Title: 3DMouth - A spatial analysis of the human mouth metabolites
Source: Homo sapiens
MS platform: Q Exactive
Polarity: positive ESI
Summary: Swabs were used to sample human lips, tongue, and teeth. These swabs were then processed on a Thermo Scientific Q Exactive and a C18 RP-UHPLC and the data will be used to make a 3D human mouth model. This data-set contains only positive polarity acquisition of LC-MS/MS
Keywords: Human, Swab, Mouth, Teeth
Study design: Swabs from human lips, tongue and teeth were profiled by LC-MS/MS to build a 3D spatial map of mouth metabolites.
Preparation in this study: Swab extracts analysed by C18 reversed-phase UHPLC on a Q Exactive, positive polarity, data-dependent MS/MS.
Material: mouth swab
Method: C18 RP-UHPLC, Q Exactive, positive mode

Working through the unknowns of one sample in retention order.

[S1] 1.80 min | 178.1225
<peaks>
178.122 (rel. 100) <C11H16NO+ precursor>
119.049 (rel. 49) <C8H7O+ (C3H9N lost)>
108.081 (rel. 29) <C7H10N+ (C4H6O lost)>
149.071 (rel. 18)
91.055 (rel. 16) <C7H7+ (C4H9NO lost)>
161.071 (rel. 12)
162.057 (rel. 12)
149.107 (rel. 12)
174.985 (rel. 12)
134.060 (rel. 11) <C8H8NO+ (C3H8 lost)>
</peaks>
Ion C11H16NO+, likely [M+H]+ of C11H15NO; structure open. Confidence 0.88.

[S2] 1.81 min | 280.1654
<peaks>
88.076 (rel. 100) <C4H10NO+>
193.097 (rel. 86) <C10H13N2O2+ (C4H9NO lost)>
219.076 (rel. 79)
89.060 (rel. 29)
237.086 (rel. 28)
149.025 (rel. 25) <C8H5O3+>
175.089 (rel. 20) <C10H11N2O+>
280.165 (rel. 20) <C14H22N3O3+ precursor>
107.070 (rel. 20) <C4H11O3+>
117.055 (rel. 16) <C5H9O3+>
</peaks>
Ion formula probably C14H22N3O3+. Confidence 0.52.

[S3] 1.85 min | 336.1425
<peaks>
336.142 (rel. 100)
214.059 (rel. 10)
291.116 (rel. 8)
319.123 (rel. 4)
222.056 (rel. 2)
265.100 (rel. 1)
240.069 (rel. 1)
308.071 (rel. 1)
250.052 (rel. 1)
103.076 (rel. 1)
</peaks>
Ion formula probably C16H19N5NaO2+. A better scan would help confirm this.

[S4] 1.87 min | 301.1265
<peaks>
301.126 (rel. 100) <C13H18N4NaO3+ precursor>
214.058 (rel. 45) <C9H9N3NaO2+ (C4H9NO lost)>
215.061 (rel. 5)
151.086 (rel. 5) <C8H11N2O+>
89.061 (rel. 3)
133.087 (rel. 2)
232.073 (rel. 1)
</peaks>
Ion C13H18N4NaO3+, likely [M+Na]+ of C13H18N4O3; structure open. This ion alone may not settle the call. Confidence 0.74.

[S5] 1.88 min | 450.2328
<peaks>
155.070 (rel. 100)
433.206 (rel. 92) <C20H33O10+ (NH3 lost)>
434.209 (rel. 27)
173.081 (rel. 20) <C8H13O4+>
217.107 (rel. 17) <C10H17O5+>
111.044 (rel. 12) <C6H7O2+>
389.181 (rel. 11) <C18H29O9+ (C2H7NO lost)>
156.073 (rel. 9)
127.077 (rel. 4) <C7H11O2+>
83.050 (rel. 4) <C5H7O+>
</peaks>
Likely 1,4,7,14,17,20-hexaoxacyclohexacosane-8,13,21,26-tetrone, O=C1CCCCC(=O)OCCOCCOC(=O)CCCCC(=O)OCCOCCO1 (C20H32O10, [M+NH4]+). Confidence 0.74.
Candidates for C20H32O10 [M+NH4]+, with the chance of each: 1,4,7,14,17,20-hexaoxacyclohexacosane-8,13,21,26-tetrone, O=C1CCCCC(=O)OCCOCCOC(=O)CCCCC(=O)OCCOCCO1 0.74 | none of these 0.26

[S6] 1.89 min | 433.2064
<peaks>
155.070 (rel. 100)
433.206 (rel. 35) <C20H33O10+ precursor>
173.081 (rel. 20) <C8H13O4+>
217.107 (rel. 15) <C10H17O5+>
111.044 (rel. 14) <C6H7O2+>
156.073 (rel. 10)
389.180 (rel. 8) <C18H29O9+ (C2H4O lost)>
83.050 (rel. 7) <C5H7O+>
127.075 (rel. 4) <C7H11O2+>
129.055 (rel. 4) <C6H9O3+>
</peaks>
Tentatively 1,4,7,14,17,20-hexaoxacyclohexacosane-8,13,21,26-tetrone, O=C1CCCCC(=O)OCCOCCOC(=O)CCCCC(=O)OCCOCCO1 (C20H32O10, [M+H]+). Likely class: Carboxylic acids and derivatives. Confidence 0.67.
Candidates for C20H32O10 [M+H]+, with the chance of each: 1,4,7,14,17,20-hexaoxacyclohexacosane-8,13,21,26-tetrone, O=C1CCCCC(=O)OCCOCCOC(=O)CCCCC(=O)OCCOCCO1 0.67 | none of these 0.33

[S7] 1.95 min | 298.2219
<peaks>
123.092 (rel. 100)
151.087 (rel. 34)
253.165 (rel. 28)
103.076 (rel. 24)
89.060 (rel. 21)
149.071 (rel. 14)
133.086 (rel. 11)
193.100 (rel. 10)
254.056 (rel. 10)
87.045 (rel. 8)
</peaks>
Mass differences fit C2H7N to 253.165. Small ions: 89.060 C4H9O2+, 87.045 C4H7O2+. Formula: undetermined. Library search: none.

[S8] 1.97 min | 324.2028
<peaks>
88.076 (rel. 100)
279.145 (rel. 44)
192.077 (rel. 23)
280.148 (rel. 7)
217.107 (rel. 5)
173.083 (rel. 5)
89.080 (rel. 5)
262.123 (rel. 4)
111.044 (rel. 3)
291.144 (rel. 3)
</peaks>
Mass differences fit C2H7N to 279.145. Small ions: 88.076 C4H10NO+. Formula candidates: C14H30NO7+, score 0.25. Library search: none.

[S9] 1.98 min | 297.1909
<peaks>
103.076 (rel. 100) <C5H11O2+>
89.060 (rel. 85) <C4H9O2+>
133.086 (rel. 38)
123.092 (rel. 28)
193.097 (rel. 23)
147.101 (rel. 19) <C7H15O3+>
149.071 (rel. 15)
253.164 (rel. 11) <C11H25O6+ (C2H4O lost)>
151.086 (rel. 10)
87.045 (rel. 8) <C4H7O2+>
</peaks>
Tentatively hexaethylene glycol monomethyl ether, COCCOCCOCCOCCOCCOCCO or a related isomer (C13H28O7, [M+H]+). Likely class: Organooxygen compounds. Confidence 0.52.
Candidates for C13H28O7 [M+H]+, with the chance of each: hexaethylene glycol monomethyl ether, COCCOCCOCCOCCOCCOCCO 0.44 | none of these 0.56

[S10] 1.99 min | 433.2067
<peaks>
155.070 (rel. 100)
433.206 (rel. 33) <C20H33O10+ precursor>
173.081 (rel. 20) <C8H13O4+>
217.107 (rel. 16) <C10H17O5+>
111.044 (rel. 14) <C6H7O2+>
156.073 (rel. 10)
389.180 (rel. 8) <C18H29O9+ (C2H4O lost)>
83.050 (rel. 7) <C5H7O+>
127.075 (rel. 5) <C7H11O2+>
129.055 (rel. 4) <C6H9O3+>
</peaks>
Tentatively 1,4,7,14,17,20-hexaoxacyclohexacosane-8,13,21,26-tetrone, O=C1CCCCC(=O)OCCOCCOC(=O)CCCCC(=O)OCCOCCO1 (C20H32O10, [M+H]+). Likely class: Carboxylic acids and derivatives. Confidence 0.67.
Candidates for C20H32O10 [M+H]+, with the chance of each: 1,4,7,14,17,20-hexaoxacyclohexacosane-8,13,21,26-tetrone, O=C1CCCCC(=O)OCCOCCOC(=O)CCCCC(=O)OCCOCCO1 0.67 | none of these 0.33

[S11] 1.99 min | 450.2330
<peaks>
155.070 (rel. 100)
433.206 (rel. 80) <C20H33O10+ (NH3 lost)>
434.210 (rel. 22)
173.081 (rel. 21) <C8H13O4+>
217.107 (rel. 16) <C10H17O5+>
389.179 (rel. 11) <C18H29O9+ (C2H7NO lost)>
111.046 (rel. 10) <C6H7O2+>
156.076 (rel. 8)
83.050 (rel. 4) <C5H7O+>
435.222 (rel. 4)
</peaks>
Likely 1,4,7,14,17,20-hexaoxacyclohexacosane-8,13,21,26-tetrone, O=C1CCCCC(=O)OCCOCCOC(=O)CCCCC(=O)OCCOCCO1 (C20H32O10, [M+NH4]+). Likely class: Carboxylic acids and derivatives. Confidence 0.74.
Candidates for C20H32O10 [M+NH4]+, with the chance of each: 1,4,7,14,17,20-hexaoxacyclohexacosane-8,13,21,26-tetrone, O=C1CCCCC(=O)OCCOCCOC(=O)CCCCC(=O)OCCOCCO1 0.74 | none of these 0.26

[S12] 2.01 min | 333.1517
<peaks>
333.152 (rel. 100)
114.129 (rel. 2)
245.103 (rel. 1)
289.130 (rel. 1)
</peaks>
Ion formula probably C13H26NaO8+. A better scan would help confirm this.

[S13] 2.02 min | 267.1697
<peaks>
167.081 (rel. 100) <C8H11N2O2+>
149.071 (rel. 40) <C8H9N2O+>
83.086 (rel. 30) <C6H11+>
168.085 (rel. 10)
150.075 (rel. 4)
123.092 (rel. 4)
106.065 (rel. 4)
124.076 (rel. 4)
193.097 (rel. 3)
249.159 (rel. 3)
</peaks>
Ion formula probably C14H23N2O3+. Confidence 0.86.

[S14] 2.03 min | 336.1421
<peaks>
336.143 (rel. 100) <C16H19N5NaO2+ precursor>
214.062 (rel. 10)
114.129 (rel. 3)
87.045 (rel. 3) <C4H7O2+>
88.077 (rel. 2) <C4H10NO+>
215.065 (rel. 2)
319.120 (rel. 2) <C16H16N4NaO2+ (NH3 lost)>
291.115 (rel. 2)
103.076 (rel. 1) <C5H11O2+>
144.888 (rel. 1)
</peaks>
Ion formula probably C16H19N5NaO2+. A better scan would help confirm this. Confidence 0.70.

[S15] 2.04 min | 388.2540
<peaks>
89.060 (rel. 100) <C4H9O2+>
133.086 (rel. 64)
155.070 (rel. 61)
371.227 (rel. 23) <C16H35O9+ (NH3 lost)>
177.112 (rel. 20) <C8H17O4+>
173.081 (rel. 19) <C8H13O4+>
217.107 (rel. 10)
111.044 (rel. 9) <C6H7O2+>
90.063 (rel. 5)
372.231 (rel. 5)
</peaks>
Tentatively Octaethylene glycol, OCCOCCOCCOCCOCCOCCOCCOCCO (C16H34O9, [M+NH4]+). Likely class: Organooxygen compounds. Confidence 0.54.
Candidates for C16H34O9 [M+NH4]+, with the chance of each: Octaethylene glycol, OCCOCCOCCOCCOCCOCCOCCOCCO 0.54 | none of these 0.46
